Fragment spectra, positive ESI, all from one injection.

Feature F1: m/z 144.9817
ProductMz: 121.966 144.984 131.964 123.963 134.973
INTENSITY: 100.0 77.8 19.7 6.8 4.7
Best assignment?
Reads as inorganic or metal-containing ion. Estimated probability 0.80. RT 8.0 min.

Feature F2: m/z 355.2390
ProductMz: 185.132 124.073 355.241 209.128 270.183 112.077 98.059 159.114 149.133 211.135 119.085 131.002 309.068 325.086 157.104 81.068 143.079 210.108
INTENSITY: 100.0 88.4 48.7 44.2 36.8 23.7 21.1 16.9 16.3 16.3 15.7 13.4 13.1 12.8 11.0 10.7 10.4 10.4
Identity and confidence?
Likely formula C22H30N2O2 ([M+H]+, ion C22H31N2O2+). A better scan would help confirm this. Estimated probability 0.74. RT 3.5 min.

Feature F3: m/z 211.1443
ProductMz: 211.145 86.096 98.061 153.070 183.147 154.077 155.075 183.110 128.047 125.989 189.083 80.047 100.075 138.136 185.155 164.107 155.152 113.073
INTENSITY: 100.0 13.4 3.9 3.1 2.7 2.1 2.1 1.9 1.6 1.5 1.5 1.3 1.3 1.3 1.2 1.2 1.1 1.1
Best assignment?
Likely formula C11H18N2O2 ([M+H]+, ion C11H19N2O2+). Class: Carboxylic acids and derivatives. Estimated probability 0.89. RT 3.4 min.
Structure candidates for C11H18N2O2 [M+H]+, most likely first: Cyclo(proline-leucine), CC(C)CC1NC(=O)C2CCCN2C1=O (0.20) | CCCCC1NC(=O)C2CCCN2C1=O (0.07) | none of these (0.73)

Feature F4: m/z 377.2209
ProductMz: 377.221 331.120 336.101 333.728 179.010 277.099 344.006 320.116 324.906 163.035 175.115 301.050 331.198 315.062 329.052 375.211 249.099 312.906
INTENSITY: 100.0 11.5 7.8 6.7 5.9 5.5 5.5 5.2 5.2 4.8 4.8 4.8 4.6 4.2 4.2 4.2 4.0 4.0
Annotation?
Best ion formula, uncertain: C22H30N2NaO2+. This ion alone may not settle the call. RT 3.6 min.

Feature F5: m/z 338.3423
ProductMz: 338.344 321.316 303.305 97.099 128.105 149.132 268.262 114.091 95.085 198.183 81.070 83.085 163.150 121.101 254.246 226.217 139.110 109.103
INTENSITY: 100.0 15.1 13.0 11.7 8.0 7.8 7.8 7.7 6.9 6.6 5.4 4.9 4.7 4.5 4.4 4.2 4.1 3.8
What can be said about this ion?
Mass differences fit NH3 to 321.316, H2O + NH3 to 303.305. Low-mass fragments fit 121.101 C9H13+, 83.085 C6H11+, 81.070 C6H9+. RT 7.8 min.

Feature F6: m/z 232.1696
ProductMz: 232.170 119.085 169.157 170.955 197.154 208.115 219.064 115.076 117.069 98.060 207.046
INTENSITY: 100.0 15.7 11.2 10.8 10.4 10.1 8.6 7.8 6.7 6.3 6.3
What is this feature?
Best ion formula, uncertain: C15H22NO+. RT 3.7 min.

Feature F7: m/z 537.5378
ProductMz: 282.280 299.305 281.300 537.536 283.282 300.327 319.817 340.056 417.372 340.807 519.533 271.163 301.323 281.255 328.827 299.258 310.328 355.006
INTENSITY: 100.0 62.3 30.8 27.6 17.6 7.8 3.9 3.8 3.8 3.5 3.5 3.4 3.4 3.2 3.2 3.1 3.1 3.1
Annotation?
Peaks explained: 300.327 C19H42NO+, 299.305 C18H39N2O+, 282.280 C18H36NO+. Likely formula C34H68N2O2 ([M+H]+, ion C34H69N2O2+). Class: Fatty Acyls. Estimated probability 0.85. RT 7.4 min.
Structure candidates for C34H68N2O2 [M+H]+, most likely first: N-[2-(hexadecanoylamino)ethyl]hexadecanamide, CCCCCCCCCCCCCCCC(=O)NCCNC(=O)CCCCCCCCCCCCCCC (0.56) | none of these (0.44)

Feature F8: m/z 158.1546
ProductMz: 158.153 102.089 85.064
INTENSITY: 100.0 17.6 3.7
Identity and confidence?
Composition C9H20NO+; not identified further. A better scan would help confirm this. RT 3.4 min.

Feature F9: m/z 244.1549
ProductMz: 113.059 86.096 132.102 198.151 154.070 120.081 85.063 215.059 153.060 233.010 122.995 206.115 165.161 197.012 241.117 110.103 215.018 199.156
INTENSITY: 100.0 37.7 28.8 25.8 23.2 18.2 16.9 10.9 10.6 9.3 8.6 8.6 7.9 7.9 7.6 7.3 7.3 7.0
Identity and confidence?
Composition C12H22NO4+; not identified further. Class: Carboxylic acids and derivatives. A better scan would help confirm this. Estimated probability 0.92. RT 3.4 min.

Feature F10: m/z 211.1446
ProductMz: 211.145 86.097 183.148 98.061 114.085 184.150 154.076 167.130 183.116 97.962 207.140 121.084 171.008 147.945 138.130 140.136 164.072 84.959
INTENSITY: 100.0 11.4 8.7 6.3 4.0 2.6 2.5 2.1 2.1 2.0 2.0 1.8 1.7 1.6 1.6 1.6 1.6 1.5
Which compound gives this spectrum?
Mass differences fit CO to 183.148. Composition C11H19N2O2+; not identified further. RT 5.7 min.

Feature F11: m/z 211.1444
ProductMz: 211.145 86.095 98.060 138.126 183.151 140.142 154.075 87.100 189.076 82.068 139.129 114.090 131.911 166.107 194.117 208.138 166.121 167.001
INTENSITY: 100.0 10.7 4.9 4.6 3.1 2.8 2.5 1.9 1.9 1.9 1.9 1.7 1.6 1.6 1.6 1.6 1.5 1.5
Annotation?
Mass differences fit NH3 to 194.117. Fragment formulas: 140.142 C9H18N+, 138.126 C9H16N+, 98.060 C5H8NO+, 86.095 C5H12N+. Tentatively Cyclo(proline-leucine), CC(C)CC1NC(=O)C2CCCN2C1=O or a related isomer (C11H18N2O2, [M+H]+). RT 5.1 min.

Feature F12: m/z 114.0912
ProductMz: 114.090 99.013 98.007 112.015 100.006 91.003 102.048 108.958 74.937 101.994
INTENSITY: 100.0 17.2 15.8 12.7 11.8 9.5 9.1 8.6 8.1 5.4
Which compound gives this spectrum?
Composition C6H12NO+; not identified further. RT 7.4 min.

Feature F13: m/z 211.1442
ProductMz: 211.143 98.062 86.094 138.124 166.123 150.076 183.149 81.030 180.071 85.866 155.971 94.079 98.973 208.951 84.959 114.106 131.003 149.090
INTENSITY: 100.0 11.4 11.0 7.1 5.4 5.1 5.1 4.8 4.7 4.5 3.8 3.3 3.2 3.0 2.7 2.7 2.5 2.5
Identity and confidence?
Mass differences fit CO to 183.149, CH3NO to 166.123. Likely formula C11H18N2O2 ([M+H]+, ion C11H19N2O2+). RT 6.5 min.

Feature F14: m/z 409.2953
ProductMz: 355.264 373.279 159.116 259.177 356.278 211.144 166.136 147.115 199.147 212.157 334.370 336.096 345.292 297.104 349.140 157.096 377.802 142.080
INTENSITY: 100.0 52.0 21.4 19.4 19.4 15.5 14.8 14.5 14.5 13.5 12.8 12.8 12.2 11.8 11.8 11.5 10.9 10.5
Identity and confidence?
Mass differences fit 3 H2O to 355.264. Likely formula C24H40O5 ([M+H]+, ion C24H41O5+). RT 3.4 min.

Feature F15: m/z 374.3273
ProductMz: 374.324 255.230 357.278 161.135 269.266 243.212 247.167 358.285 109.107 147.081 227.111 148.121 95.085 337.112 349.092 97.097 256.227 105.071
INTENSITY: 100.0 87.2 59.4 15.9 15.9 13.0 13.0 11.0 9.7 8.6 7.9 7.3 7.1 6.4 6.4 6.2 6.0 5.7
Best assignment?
Best ion formula, uncertain: C21H44NO4+. A better scan would help confirm this. RT 4.1 min.

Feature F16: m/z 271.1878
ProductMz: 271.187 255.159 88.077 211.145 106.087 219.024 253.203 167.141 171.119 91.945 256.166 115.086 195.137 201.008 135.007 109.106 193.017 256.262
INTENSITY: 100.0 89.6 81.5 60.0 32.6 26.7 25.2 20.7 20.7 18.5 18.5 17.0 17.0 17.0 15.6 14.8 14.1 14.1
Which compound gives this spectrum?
Low-mass fragments fit 106.087 C4H12NO2+. RT 3.4 min.

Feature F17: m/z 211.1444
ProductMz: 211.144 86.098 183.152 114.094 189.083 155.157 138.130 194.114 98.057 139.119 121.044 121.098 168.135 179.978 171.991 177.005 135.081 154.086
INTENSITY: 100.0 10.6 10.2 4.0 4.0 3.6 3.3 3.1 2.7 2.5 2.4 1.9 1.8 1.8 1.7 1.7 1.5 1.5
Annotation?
Assigned ions: 135.081 C9H11O+, 121.098 C4H13N2O2+. Composition C11H19N2O2+; not identified further. RT 4.6 min.

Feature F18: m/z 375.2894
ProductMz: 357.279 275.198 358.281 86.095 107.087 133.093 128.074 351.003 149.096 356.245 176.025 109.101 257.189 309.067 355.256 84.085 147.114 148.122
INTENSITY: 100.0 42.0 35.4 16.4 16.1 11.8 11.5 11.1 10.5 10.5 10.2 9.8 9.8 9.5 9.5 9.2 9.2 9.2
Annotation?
Mass differences fit H2O to 357.279. Low-mass fragments fit 149.096 C10H13O+, 109.101 C8H13+. RT 3.6 min.

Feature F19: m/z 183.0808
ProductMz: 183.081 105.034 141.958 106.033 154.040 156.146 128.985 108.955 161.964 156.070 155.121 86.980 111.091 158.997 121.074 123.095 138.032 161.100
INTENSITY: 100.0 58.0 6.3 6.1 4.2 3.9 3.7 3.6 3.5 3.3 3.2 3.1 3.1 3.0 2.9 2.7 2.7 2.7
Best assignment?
Mass differences fit C6H6 to 105.034. [M+H]+ of C13H10O; best candidate, uncertain: Benzophenone, O=C(c1ccccc1)c1ccccc1. Estimated probability 0.57. RT 3.8 min.
Structure candidates for C13H10O [M+H]+, most likely first: Benzophenone, O=C(c1ccccc1)c1ccccc1 (0.57) | none of these (0.43)

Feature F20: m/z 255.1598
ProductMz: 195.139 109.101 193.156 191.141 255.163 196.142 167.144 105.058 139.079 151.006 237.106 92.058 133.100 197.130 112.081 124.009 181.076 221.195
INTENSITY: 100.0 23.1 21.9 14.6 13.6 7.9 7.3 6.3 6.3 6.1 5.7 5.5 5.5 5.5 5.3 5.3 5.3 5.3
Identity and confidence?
Mass differences fit C2H4O2 to 195.139, C6H10O4 to 109.101. Best ion formula, uncertain: C14H23O4+. Estimated probability 0.63. RT 3.4 min.

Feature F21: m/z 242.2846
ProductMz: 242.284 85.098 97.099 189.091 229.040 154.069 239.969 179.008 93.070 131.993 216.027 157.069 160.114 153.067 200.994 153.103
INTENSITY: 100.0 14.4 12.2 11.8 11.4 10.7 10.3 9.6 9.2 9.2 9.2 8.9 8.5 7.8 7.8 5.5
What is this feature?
Best ion formula, uncertain: C16H36N+. RT 4.5 min.

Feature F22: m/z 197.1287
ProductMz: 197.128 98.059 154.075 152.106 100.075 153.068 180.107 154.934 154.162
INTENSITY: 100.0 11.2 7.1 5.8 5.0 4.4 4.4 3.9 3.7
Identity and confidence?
Mass differences fit CH3NO to 152.106. Main product ions: 152.106 C9H14NO+, 100.075 C5H10NO+, 98.059 C5H8NO+. Likely formula C10H16N2O2 ([M+H]+, ion C10H17N2O2+). RT 6.8 min.

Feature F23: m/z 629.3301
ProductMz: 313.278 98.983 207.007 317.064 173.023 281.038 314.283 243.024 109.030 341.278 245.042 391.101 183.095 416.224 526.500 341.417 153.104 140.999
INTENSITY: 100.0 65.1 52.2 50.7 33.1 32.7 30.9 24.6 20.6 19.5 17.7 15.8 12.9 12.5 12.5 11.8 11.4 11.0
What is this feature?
Best ion formula, uncertain: C28H54O13P+. RT 4.9 min.

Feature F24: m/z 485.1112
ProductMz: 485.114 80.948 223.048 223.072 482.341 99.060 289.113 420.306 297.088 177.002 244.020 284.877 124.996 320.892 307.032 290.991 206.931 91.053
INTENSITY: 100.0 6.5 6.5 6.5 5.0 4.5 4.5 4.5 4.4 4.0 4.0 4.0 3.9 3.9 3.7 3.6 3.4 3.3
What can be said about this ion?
Best ion formula, uncertain: C23H21F3N2NaO3S+. This ion alone may not settle the call. Estimated probability 0.80. RT 5.9 min.

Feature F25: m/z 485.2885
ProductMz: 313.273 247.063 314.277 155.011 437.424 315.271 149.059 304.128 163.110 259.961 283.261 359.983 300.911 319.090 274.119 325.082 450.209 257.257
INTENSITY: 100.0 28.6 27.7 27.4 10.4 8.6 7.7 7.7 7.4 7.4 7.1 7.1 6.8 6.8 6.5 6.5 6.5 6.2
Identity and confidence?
Probably LPG 16:0, C22H45O9P, as [M+H]+. Estimated probability 0.75. RT 5.4 min.

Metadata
Species named by the depositors: Homo sapiens
Instrument: maXis
Method: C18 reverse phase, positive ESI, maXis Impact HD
Medium: reinforced clostridial medium
Setting: anaerobic
Material: culture supernatant
Strain: Clostridium clostridioforme WAL-7855
Extract: SPE, 100% methanol elution
Title: HMP cultures full set
